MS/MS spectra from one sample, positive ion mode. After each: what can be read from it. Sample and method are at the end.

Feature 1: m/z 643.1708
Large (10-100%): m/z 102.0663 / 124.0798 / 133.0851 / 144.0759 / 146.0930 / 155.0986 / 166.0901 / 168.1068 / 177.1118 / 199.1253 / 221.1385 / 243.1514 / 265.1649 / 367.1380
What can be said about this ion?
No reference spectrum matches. No confident formula. Fragments with one fitting formula: 133.0851 C6H13O3+. RT = 7.5 min

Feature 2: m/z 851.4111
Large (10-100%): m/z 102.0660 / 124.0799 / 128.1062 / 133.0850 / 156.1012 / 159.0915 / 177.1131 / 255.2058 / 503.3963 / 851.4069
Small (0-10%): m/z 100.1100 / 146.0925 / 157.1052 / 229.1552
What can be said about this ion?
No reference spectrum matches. No confident formula. Fragments with one fitting formula: 156.1012 C8H14NO2+, 133.0850 C6H13O3+, 128.1062 C7H14NO+. RT = 7.7 min

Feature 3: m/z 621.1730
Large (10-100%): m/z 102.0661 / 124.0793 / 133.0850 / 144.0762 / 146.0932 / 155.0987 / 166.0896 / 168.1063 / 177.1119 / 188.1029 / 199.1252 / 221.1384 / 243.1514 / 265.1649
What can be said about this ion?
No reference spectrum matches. No confident formula. Fragments with one fitting formula: 133.0850 C6H13O3+. RT = 7.4 min

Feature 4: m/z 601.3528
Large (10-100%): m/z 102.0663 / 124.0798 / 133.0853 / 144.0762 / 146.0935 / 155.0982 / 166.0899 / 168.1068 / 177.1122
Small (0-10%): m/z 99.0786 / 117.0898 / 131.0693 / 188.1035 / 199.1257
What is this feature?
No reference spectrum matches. No confident formula. Fragments with one fitting formula: 133.0853 C6H13O3+, 131.0693 C6H11O3+. RT = 8.5 min

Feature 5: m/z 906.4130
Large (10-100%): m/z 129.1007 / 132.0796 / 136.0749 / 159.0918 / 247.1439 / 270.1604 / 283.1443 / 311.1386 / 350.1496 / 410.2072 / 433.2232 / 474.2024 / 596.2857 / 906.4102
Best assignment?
Ion C52H56N7O8+, likely [M+H]+ of C52H55N7O8; structure open. Likely class: Carboxylic acids and derivatives. RT = 8.2 min.
Fragment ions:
132.0796 = C9H10N+
136.0749 = C8H10NO+
270.1604 = C18H22O2+•
283.1443 = C22H19+
311.1386 = C21H17N3+•
474.2024 = C32H28NO3+
596.2857 = C39H38N3O3+
906.4102 = C52H56N7O8+ (precursor)

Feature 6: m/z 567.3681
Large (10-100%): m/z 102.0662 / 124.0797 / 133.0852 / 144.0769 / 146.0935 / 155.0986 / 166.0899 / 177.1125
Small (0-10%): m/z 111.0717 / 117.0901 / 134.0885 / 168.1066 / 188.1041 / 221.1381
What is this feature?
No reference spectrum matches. No confident formula. Fragments with one fitting formula: 133.0852 C6H13O3+, 117.0901 C6H13O2+. RT = 8.3 min

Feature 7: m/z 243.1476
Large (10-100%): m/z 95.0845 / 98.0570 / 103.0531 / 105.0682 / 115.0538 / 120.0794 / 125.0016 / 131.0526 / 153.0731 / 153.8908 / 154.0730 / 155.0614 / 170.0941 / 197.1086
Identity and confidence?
Best ion formula, uncertain: C15H19N2O+. RT = 8.2 min.
Fragment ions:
95.0845 = C7H11+
103.0531 = C8H7+
105.0682 = C8H9+
115.0538 = C9H7+
120.0794 = C8H10N+
170.0941 = C12H12N+ (C3H7NO lost)

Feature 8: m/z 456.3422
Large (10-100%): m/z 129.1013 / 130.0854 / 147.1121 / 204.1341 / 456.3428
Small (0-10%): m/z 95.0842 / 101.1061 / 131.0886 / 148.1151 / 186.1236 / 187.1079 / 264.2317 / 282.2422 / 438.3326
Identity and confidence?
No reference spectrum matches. Formula candidates: C24H46N3O5+, score 0.18. Fragments with one fitting formula: 130.0854 C6H12NO2+, 101.1061 C5H13N2+. RT = 8.4 min

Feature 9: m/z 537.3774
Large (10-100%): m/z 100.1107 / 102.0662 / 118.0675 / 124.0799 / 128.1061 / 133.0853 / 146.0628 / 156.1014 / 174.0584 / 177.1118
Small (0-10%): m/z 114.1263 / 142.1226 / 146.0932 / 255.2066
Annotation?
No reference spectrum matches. No confident formula. Fragments with one fitting formula: 156.1014 C8H14NO2+, 133.0853 C6H13O3+, 128.1061 C7H14NO+, 114.1263 C7H16N+, 100.1107 C6H14N+. RT = 7.9 min

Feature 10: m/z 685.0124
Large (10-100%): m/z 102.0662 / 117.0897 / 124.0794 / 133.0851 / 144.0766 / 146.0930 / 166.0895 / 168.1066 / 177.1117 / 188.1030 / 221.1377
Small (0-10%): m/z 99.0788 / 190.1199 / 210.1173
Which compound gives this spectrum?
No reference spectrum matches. No confident formula. Fragments with one fitting formula: 133.0851 C6H13O3+. RT = 8.2 min

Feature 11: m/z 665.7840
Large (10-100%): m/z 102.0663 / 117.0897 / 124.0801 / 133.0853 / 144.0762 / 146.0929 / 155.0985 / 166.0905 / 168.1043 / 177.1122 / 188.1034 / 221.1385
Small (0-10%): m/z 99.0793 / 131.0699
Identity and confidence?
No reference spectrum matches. No confident formula. Fragments with one fitting formula: 133.0853 C6H13O3+, 131.0699 C6H11O3+. RT = 8.4 min

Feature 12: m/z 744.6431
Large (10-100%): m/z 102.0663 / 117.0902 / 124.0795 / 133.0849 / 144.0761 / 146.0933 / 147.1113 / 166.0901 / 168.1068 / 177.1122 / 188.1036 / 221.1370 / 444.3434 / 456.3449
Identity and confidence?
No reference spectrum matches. No confident formula. Fragments with one fitting formula: 147.1113 C6H15N2O2+, 133.0849 C6H13O3+, 117.0902 C6H13O2+. RT = 8.4 min

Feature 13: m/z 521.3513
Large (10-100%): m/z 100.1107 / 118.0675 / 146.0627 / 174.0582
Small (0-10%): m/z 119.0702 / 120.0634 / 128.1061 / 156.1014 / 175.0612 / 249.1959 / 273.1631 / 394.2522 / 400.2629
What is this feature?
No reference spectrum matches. No confident formula. Fragments with one fitting formula: 156.1014 C8H14NO2+, 128.1061 C7H14NO+, 100.1107 C6H14N+. RT = 7.5 min

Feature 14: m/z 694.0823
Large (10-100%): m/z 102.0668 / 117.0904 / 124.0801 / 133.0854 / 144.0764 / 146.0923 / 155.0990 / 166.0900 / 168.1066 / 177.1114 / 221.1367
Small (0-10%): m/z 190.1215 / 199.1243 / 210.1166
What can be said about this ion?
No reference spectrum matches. No confident formula. Fragments with one fitting formula: 133.0854 C6H13O3+, 117.0904 C6H13O2+. RT = 7.7 min

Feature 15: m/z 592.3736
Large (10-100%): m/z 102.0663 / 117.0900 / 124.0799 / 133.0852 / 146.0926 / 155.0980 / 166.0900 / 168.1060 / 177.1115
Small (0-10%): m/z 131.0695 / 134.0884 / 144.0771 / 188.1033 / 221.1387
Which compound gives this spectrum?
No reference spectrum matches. No confident formula. Fragments with one fitting formula: 133.0852 C6H13O3+, 131.0695 C6H11O3+, 117.0900 C6H13O2+. RT = 8.0 min

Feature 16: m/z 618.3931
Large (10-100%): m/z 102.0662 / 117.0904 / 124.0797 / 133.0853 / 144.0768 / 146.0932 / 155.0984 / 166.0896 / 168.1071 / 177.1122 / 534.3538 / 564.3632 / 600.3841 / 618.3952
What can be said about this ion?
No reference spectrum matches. No confident formula. Fragments with one fitting formula: 133.0853 C6H13O3+, 117.0904 C6H13O2+. RT = 8.2 min

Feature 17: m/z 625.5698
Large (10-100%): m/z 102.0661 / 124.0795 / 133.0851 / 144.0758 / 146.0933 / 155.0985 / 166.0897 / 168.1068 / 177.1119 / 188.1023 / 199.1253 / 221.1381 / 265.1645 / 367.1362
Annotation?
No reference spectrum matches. No confident formula. Fragments with one fitting formula: 133.0851 C6H13O3+. RT = 7.4 min

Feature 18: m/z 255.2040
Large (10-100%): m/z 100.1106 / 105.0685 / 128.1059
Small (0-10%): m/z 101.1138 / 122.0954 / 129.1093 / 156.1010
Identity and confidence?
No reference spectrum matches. No confident formula. Fragments with one fitting formula: 156.1010 C8H14NO2+, 128.1059 C7H14NO+, 100.1106 C6H14N+. RT = 7.8 min

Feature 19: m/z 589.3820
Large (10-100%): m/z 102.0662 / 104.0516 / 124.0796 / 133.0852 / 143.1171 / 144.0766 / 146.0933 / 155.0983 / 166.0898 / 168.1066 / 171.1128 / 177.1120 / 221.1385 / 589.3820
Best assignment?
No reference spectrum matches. No confident formula. Fragments with one fitting formula: 143.1171 C7H15N2O+, 133.0852 C6H13O3+. RT = 8.4 min

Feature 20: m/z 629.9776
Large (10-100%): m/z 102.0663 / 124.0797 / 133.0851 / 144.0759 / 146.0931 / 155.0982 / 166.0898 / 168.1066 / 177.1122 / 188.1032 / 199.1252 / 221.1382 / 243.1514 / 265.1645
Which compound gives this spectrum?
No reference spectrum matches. No confident formula. Fragments with one fitting formula: 133.0851 C6H13O3+. RT = 7.4 min

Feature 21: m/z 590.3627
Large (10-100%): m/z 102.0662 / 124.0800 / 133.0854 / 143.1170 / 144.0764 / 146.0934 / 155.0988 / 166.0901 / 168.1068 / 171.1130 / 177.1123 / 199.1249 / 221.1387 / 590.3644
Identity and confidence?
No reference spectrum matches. No confident formula. Fragments with one fitting formula: 143.1170 C7H15N2O+, 133.0854 C6H13O3+. RT = 8.5 min

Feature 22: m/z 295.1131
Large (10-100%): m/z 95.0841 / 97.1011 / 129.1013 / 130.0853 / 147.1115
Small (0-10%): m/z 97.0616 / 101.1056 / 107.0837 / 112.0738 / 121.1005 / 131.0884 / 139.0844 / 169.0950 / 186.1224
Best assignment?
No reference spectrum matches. Formula candidates: C11H15N6O4+, score 0.29; C11H23N2O3S2+, score 0.16. Fragments with one fitting formula: 147.1115 C6H15N2O2+, 130.0853 C6H12NO2+, 121.1005 C9H13+, 107.0837 C8H11+, 101.1056 C5H13N2+, 97.1011 C7H13+, 95.0841 C7H11+. RT = 8.0 min

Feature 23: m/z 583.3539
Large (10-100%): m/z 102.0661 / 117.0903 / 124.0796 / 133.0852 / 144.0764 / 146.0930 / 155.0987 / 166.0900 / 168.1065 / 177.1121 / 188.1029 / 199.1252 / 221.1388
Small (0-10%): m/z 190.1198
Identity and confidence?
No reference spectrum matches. No confident formula. Fragments with one fitting formula: 133.0852 C6H13O3+, 117.0903 C6H13O2+. RT = 8.1 min

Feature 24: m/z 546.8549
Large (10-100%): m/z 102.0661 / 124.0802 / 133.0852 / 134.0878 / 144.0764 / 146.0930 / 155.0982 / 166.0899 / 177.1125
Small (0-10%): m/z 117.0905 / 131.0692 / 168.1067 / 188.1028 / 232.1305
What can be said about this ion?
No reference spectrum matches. No confident formula. Fragments with one fitting formula: 133.0852 C6H13O3+, 131.0692 C6H11O3+, 117.0905 C6H13O2+. RT = 8.3 min

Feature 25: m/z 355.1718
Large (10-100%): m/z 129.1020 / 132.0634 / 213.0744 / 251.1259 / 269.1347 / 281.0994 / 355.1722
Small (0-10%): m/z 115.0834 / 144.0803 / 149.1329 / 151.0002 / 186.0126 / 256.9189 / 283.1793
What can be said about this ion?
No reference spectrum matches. No confident formula. RT = 8.0 min

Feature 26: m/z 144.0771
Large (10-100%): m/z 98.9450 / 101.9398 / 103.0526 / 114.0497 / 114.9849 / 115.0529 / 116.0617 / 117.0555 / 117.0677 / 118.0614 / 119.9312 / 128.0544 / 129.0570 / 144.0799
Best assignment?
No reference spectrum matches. No confident formula. RT = 8.1 min

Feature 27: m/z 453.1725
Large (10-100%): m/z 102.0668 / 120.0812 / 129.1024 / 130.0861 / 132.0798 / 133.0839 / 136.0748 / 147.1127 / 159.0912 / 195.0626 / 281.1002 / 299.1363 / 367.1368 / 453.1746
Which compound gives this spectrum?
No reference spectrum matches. No confident formula. Fragments with one fitting formula: 136.0748 C8H10NO+, 132.0798 C9H10N+. RT = 8.3 min

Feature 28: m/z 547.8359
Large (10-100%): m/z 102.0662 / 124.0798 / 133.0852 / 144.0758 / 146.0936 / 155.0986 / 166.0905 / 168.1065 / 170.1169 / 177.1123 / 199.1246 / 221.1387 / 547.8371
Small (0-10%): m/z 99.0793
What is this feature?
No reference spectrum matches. No confident formula. Fragments with one fitting formula: 170.1169 C9H16NO2+, 133.0852 C6H13O3+. RT = 8.4 min

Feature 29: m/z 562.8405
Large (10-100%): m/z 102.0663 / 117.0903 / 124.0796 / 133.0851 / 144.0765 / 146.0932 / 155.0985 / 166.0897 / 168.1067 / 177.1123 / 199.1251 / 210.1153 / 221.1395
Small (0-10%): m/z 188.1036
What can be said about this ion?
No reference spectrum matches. No confident formula. Fragments with one fitting formula: 133.0851 C6H13O3+, 117.0903 C6H13O2+. RT = 8.2 min

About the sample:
Species: Photorhabdus or Xenorhabdus
Acquired on: impact
Preparation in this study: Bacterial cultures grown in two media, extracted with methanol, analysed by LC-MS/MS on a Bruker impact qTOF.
Method: Bruker impact qTOF LC-MS/MS
Material: bacterial culture extract
Extract: methanol
Study: PhotoXeno Thai screen
Tags: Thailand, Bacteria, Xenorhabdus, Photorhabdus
